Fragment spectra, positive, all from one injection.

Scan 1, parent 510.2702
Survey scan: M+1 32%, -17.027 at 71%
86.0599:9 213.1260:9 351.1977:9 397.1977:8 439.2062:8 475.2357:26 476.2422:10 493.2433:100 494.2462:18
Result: Neutral losses: NH3 to 493.2433. Low-mass fragments fit 86.0599 C4H8NO+. Elutes at 6.9 min. CE 30.

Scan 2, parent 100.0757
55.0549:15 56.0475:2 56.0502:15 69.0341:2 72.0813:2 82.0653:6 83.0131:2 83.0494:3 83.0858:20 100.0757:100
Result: Ion formula C5H10NO+; adduct and structure open. Possibly formed in the source. The spectrum may be mixed. Elutes at 7.0 min. CE 30.
Annotated peaks: 55.0549 C4H7+ (CH3NO lost); 56.0502 C3H6N+ (C2H4O lost); 69.0341 C4H5O+ (CH5N lost); 72.0813 C4H10N+ (CO lost); 82.0653 C5H8N+ (H2O lost); 83.0494 C5H7O+ (NH3 lost); 100.0757 precursor

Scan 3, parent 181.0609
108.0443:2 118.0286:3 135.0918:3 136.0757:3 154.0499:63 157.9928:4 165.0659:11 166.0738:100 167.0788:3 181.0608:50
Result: Neutral losses: HCN to 154.0499. Low-mass fragments fit 154.0499 C7H8NO3+. The spectrum may be mixed. Elutes at 5.4 min. CE 30.

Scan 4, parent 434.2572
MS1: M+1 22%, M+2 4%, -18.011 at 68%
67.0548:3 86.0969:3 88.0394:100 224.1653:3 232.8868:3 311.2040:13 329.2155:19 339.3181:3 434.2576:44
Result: Ranked ion formulas (unconfirmed): C21H40NO6S+ 0.88. Assuming C21H40NO6S+: main product ions: 329.2155 C18H33O3S+, 311.2040 C18H31O2S+, 88.0394 C3H6NO2+. Elutes at 6.7 min. CE 30.

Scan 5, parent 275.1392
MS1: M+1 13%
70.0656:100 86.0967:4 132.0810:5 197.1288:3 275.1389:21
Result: C15H19N2O3+; most likely C15H18N2O3 as [M+H]+. No structure assigned. Likely class: Carboxylic acids and derivatives. This scan alone may not settle the call. Elutes at 6.0 min. CE 30.
Chance of each structure for C15H18N2O3 [M+H]+: O=C(O)C1Cc2ccccc2CN1C(=O)C1CCCN1 0.29; O=C(NC1(C(=O)O)Cc2ccccc2C1)C1CCCN1 (in silico) 0.05; O=C(O)C1c2ccccc2CCN1C(=O)C1CCCN1 0.03; other 0.63
Annotated peaks: 70.0656 C4H8N+; 86.0967 C5H12N+; 132.0810 C9H10N+; 275.1389 precursor

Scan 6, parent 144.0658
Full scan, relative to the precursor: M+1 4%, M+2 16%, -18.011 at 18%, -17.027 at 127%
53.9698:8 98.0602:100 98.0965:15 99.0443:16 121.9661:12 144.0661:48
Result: C6H10NO3+; most likely C6H9NO3 as [M+H]+. No structure assigned. Elutes at 4.7 min. CE 30.
Chance of each structure for C6H11NO4 [M+H-H2O]+: 2-Amino-3-methylpentanedioic acid, CC(CC(=O)O)C(N)C(=O)O 0.11; other 0.89
Annotated peaks: 98.0602 C5H8NO+ (CH2O2 lost); 99.0443 C5H7O2+ (CH3NO lost); 144.0661 precursor

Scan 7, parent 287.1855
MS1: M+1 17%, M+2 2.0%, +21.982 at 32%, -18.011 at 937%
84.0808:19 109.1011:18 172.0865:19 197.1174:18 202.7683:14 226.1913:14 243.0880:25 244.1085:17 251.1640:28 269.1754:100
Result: Neutral losses: H2O to 269.1754, 2 H2O to 251.1640. Low-mass fragments fit 172.0865 C10H10N3+, 109.1011 C8H13+, 84.0808 C5H10N+. Commonly read as 84.0808 (lysine or pipecolate immonium), though other structures fit. Elutes at 6.7 min. CE 30.

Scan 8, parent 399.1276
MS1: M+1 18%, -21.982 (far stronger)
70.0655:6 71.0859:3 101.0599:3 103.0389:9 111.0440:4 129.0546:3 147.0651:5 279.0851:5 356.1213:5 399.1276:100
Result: Tentatively Riboflavin, Cc1cc2nc3c(=O)[nH]c(=O)nc-3n(CC(O)C(O)C(O)CO)c2cc1C (C17H20N4O6, [M+Na]+). This ion alone may not settle the call. Elutes at 5.9 min. CE 30.
Annotated peaks: 70.0655 C4H8N+; 71.0859 C5H11+; 101.0599 C5H9O2+; 103.0389 C4H7O3+; 111.0440 C6H7O2+; 129.0546 C6H9O3+; 356.1213 C16H19N3NaO5+ (HNCO lost); 399.1276 precursor

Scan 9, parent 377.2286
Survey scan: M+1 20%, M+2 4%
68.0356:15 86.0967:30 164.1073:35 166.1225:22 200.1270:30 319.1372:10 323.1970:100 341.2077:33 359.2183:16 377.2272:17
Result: C17H33N2O7+; most likely C17H32N2O7 as [M+H]+. No structure assigned. Elutes at 5.7 min. CE 30.
Annotated peaks: 86.0967 C5H12N+; 164.1073 C10H14NO+; 166.1225 C10H16NO+; 323.1970 C17H27N2O4+ (3 H2O lost); 341.2077 C17H29N2O5+ (2 H2O lost); 359.2183 C17H31N2O6+ (H2O lost); 377.2272 precursor

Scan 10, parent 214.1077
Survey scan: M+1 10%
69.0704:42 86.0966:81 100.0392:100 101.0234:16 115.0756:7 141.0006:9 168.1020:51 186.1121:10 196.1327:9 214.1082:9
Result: Likely 2-(3-carboxypropanoylamino)-3-methylpentanoic acid, CCC(C)C(NC(=O)CCC(=O)O)C(=O)O or a close isomer (C10H17NO5, [M+H-H2O]+). Likely class: Carboxylic acids and derivatives. Elutes at 6.3 min. CE 30.
Chance of each structure for C10H17NO5 [M+H-H2O]+: 2-(3-carboxypropanoylamino)-3-methylpentanoic acid, CCC(C)C(NC(=O)CCC(=O)O)C(=O)O 0.84; N-succinyl-leucine, CC(C)CC(NC(=O)CCC(=O)O)C(=O)O 0.06; other 0.10
Annotated peaks: 69.0704 C5H9+; 86.0966 C5H12N+; 100.0392 C4H6NO2+; 101.0234 C4H5O3+; 115.0756 C6H11O2+ (C4H5NO2 lost); 168.1020 C9H14NO2+ (CH2O2 lost); 186.1121 C9H16NO3+ (CO lost); 214.1082 precursor

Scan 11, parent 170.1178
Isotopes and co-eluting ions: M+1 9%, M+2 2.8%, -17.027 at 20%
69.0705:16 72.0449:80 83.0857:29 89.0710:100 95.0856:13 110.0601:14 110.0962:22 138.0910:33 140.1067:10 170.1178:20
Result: Ion formula probably C9H16NO2+. Elutes at 6.7 min. CE 30.
Annotated peaks: 69.0705 C5H9+; 72.0449 C3H6NO+ (C6H10O lost); 83.0857 C6H11+ (C3H5NO2 lost); 95.0856 C7H11+ (C2H5NO2 lost); 110.0601 C6H8NO+ (C3H8O lost); 110.0962 C7H12N+ (C2H4O2 lost); 138.0910 C8H12NO+ (CH4O lost); 140.1067 C8H14NO+ (CH2O lost); 170.1178 precursor

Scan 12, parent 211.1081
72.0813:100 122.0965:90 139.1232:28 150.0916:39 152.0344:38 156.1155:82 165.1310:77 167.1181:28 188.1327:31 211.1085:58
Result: C10H15N2O3+; most likely C10H14N2O3 as [M+H]+. No structure assigned. The spectrum may be mixed. Elutes at 4.9 min. CE 30.
Chance of each structure for C10H14N2O3 [M+H]+: NCCCCn1c(C=O)ccc1C(=O)O (in silico) 0.12; other 0.88
Annotated peaks: 72.0813 C4H10N+; 122.0965 C8H12N+ (C2H3NO3 lost); 139.1232 C8H15N2+ (C2O3 lost); 150.0916 C9H12NO+ (CH3NO2 lost); 152.0344 C7H6NO3+ (C3H9N lost); 167.1181 C9H15N2O+ (CO2 lost); 211.1085 precursor

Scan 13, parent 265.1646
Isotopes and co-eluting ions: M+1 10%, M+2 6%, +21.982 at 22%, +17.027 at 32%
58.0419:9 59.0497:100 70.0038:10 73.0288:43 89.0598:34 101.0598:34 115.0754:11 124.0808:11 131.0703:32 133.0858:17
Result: Tentatively 18-Crown-6, C1COCCOCCOCCOCCOCCO1 (C12H24O6, [M+H]+). Likely class: Organooxygen compounds. Elutes at 7.4 min. CE 30.
Chance of each structure for C12H24O6 [M+H]+: 18-Crown-6, C1COCCOCCOCCOCCOCCO1 0.60; 1,3,6,9,12,15-hexaoxacyclooctadecane, C1COCCOCCOCCOCCOCOC1 0.12; other 0.28
Annotated peaks: 59.0497 C3H7O+; 73.0288 C3H5O2+; 89.0598 C4H9O2+; 101.0598 C5H9O2+; 115.0754 C6H11O2+; 131.0703 C6H11O3+; 133.0858 C6H13O3+

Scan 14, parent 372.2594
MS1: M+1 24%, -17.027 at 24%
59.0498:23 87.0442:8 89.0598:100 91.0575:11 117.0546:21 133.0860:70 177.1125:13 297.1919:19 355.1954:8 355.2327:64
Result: C16H38NO8+; most likely C16H34O8 as [M+NH4]+. No structure assigned. Likely class: Organooxygen compounds. This scan alone may not settle the call. Elutes at 6.7 min. CE 30.
Chance of each structure for C16H34O8 [M+NH4]+: COCCOCCOCCOCCOCCOCCOCCOC 0.07; CC(O)COC(C)COCCOCCOCCOCCOCCO (in silico) 0.05; OCCCOCCOCCOCCOCCOCCOCCCO 0.03; other 0.85
Annotated peaks: 59.0498 C3H7O+; 87.0442 C4H7O2+; 89.0598 C4H9O2+; 117.0546 C5H9O3+; 133.0860 C6H13O3+; 177.1125 C8H17O4+; 297.1919 C13H29O7+ (C3H9NO lost); 355.2327 C16H35O8+ (NH3 lost)

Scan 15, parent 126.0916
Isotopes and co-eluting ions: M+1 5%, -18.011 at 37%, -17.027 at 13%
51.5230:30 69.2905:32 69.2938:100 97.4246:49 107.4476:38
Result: Ion formula probably C7H12NO+. This scan alone may not settle the call. Some main peaks are unassigned, so the spectrum may be mixed. Elutes at 5.3 min. CE 30.

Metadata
MS platform: Thermo Scientific Q Exactive Plus
